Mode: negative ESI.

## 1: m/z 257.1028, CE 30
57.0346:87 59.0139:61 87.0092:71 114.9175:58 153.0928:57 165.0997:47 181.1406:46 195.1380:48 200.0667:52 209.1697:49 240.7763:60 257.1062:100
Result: Ion formula probably C12H17O6-. The spectrum may be mixed. Retention 4.0 min.

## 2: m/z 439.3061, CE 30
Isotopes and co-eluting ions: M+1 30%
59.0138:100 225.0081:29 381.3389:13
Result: Ion formula probably C25H43O6-. A better scan would help confirm this. (p = 0.71). Retention 4.0 min.
Annotated peaks: m/z 59.0138 C2H3O2-

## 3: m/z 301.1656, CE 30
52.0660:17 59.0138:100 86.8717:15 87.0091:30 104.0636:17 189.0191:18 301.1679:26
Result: Ion formula probably C15H25O6-. (p = 0.83) The spectrum may be mixed. Retention 4.0 min.
Annotated peaks: m/z 59.0138 C2H3O2- | m/z 87.0091 C3H3O3- | m/z 104.0636 C8H8-• | m/z 301.1679 C15H25O6- (precursor)

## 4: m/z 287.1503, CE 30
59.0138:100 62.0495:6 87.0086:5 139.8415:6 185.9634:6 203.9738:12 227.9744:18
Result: Ion formula probably C14H23O6-. (p = 0.57) The spectrum may be mixed. Retention 4.0 min.
Annotated peaks: m/z 59.0138 C2H3O2- | m/z 87.0086 C3H3O3-

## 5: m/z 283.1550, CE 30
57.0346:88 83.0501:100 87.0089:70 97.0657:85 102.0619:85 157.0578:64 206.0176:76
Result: Ion formula probably C15H23O5-. (p = 0.85) The spectrum may be mixed. Retention 3.9 min.
Annotated peaks: m/z 57.0346 C3H5O- | m/z 83.0501 C5H7O- | m/z 87.0089 C3H3O3- loss of C12H20O2 | m/z 97.0657 C6H9O- loss of C9H14O4

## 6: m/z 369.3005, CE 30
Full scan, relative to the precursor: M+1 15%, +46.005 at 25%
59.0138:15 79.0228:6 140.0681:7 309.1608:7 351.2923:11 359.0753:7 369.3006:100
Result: Ion formula probably C22H41O4-. Retention 4.0 min.

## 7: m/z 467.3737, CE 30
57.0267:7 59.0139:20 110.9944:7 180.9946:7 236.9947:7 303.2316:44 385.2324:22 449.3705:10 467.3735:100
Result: Ion formula probably C28H51O5-. A better scan would help confirm this. Retention 4.0 min.

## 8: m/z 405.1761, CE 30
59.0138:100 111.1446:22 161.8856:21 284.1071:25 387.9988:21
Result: Ion formula probably C18H29O10-. (p = 0.72) The spectrum may be mixed. Retention 3.9 min.
Annotated peaks: m/z 59.0138 C2H3O2-

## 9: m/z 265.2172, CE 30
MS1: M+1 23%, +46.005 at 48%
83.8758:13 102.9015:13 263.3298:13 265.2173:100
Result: The ion is C17H29O2-. A better scan would help confirm this. Retention 4.0 min.

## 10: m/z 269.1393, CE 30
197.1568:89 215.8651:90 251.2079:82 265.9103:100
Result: Ion formula probably C14H21O5-. A better scan would help confirm this. The spectrum may be mixed. Retention 4.0 min.

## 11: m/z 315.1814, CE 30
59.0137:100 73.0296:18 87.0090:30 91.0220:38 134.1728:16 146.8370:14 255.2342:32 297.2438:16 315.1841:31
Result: The ion is C16H27O6-. A better scan would help confirm this. (p = 0.97) The spectrum may be mixed. Retention 4.0 min.
Annotated peaks: m/z 59.0137 C2H3O2- | m/z 73.0296 C3H5O2- | m/z 87.0090 C3H3O3- | m/z 315.1841 C16H27O6- (precursor)

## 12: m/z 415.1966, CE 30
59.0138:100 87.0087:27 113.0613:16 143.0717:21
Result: Ion formula probably C20H31O9-. (p = 0.71) The spectrum may be mixed. Retention 4.0 min.
Annotated peaks: m/z 59.0138 C2H3O2- | m/z 87.0087 C3H3O3- | m/z 113.0613 C6H9O2- | m/z 143.0717 C7H11O3-

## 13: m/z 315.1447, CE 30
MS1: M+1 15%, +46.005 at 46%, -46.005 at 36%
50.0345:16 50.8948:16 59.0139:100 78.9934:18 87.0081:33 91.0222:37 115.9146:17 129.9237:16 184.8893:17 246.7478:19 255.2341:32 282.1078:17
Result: Ion formula probably C15H23O7-. A better scan would help confirm this. Some main peaks are unassigned, so the spectrum may be mixed. Retention 4.0 min.

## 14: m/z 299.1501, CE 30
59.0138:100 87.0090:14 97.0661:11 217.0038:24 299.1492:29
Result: Ion formula probably C15H23O6-. This ion alone may not settle the call. (p = 0.73) The spectrum may be mixed. Retention 4.0 min.
Annotated peaks: m/z 59.0138 C2H3O2- | m/z 87.0090 C3H3O3- | m/z 97.0661 C6H9O- | m/z 299.1492 C15H23O6- (precursor)

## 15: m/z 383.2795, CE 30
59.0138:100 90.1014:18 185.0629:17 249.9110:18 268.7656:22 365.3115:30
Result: Ion formula probably C22H39O5-. The spectrum may be mixed. Retention 4.0 min.

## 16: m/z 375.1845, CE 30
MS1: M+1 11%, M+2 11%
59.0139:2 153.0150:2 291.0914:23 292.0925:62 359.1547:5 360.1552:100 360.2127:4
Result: Ion formula probably C18H29O8-. The selected precursor is its M+2 isotope peak. Retention 4.0 min.

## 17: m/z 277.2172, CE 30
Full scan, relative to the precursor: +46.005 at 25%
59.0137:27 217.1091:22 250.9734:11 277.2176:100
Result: The ion is C18H29O2-. A better scan would help confirm this. Retention 4.0 min.

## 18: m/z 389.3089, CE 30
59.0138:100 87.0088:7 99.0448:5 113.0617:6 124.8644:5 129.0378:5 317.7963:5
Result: Formula candidates: C22H45O3S-, score 0.45. The spectrum may be mixed. Retention 4.0 min.

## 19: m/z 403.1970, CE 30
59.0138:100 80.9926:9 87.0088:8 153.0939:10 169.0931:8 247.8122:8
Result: The ion is C19H31O9-. A better scan would help confirm this. (p = 0.94) The spectrum may be mixed. Retention 3.9 min.
Annotated peaks: m/z 59.0138 C2H3O2- | m/z 87.0088 C3H3O3-

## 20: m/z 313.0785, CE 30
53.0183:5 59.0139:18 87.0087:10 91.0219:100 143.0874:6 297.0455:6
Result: Formula candidates: C11H21O6S2-, score 0.11. The spectrum may be mixed. Retention 4.0 min.

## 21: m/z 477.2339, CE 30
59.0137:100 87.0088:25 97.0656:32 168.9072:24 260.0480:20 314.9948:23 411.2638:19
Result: Ion formula probably C22H37O11-. A better scan would help confirm this. (p = 0.89) The spectrum may be mixed. Retention 4.0 min.
Annotated peaks: m/z 59.0137 C2H3O2- | m/z 87.0088 C3H3O3- | m/z 97.0656 C6H9O-

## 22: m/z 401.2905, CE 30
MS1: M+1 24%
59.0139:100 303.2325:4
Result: C22H41O6-; most likely C22H42O6 as [M-H]-. No structure assigned. (p = 0.77). Retention 4.0 min.
Annotated peaks: m/z 59.0139 C2H3O2-

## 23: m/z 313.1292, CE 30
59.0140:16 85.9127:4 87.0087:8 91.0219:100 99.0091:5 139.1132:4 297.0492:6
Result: Ion formula probably C15H21O7-. A better scan would help confirm this. Some main peaks are unassigned, so the spectrum may be mixed. The spectrum may be mixed. Retention 4.0 min.

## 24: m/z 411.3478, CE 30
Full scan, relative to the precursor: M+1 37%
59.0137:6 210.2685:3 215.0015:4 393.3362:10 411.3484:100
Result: The ion is C25H47O4-. Retention 4.0 min.

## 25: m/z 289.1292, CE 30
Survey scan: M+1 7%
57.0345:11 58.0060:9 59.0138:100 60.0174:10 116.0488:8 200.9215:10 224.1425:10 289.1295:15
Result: The ion is C13H21O7-. A better scan would help confirm this. (p = 0.90). Retention 4.0 min.
Annotated peaks: m/z 57.0345 C3H5O- | m/z 59.0138 C2H3O2- | m/z 289.1295 C13H21O7- (precursor)

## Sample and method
Organism: Caenorhabditis elegans
Mass spectrometer: Thermo Orbitrap ID-X Tribrid
Preparation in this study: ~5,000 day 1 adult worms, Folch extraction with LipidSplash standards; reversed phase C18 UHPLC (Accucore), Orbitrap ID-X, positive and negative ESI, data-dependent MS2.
Sample metadata: genotype: wild type; method: negative mode lipidomics, C18; time: day 1 adult; medium: NGM plates with OP50, 51 mM NaCl; material: whole worms (day 1 adults)
Project: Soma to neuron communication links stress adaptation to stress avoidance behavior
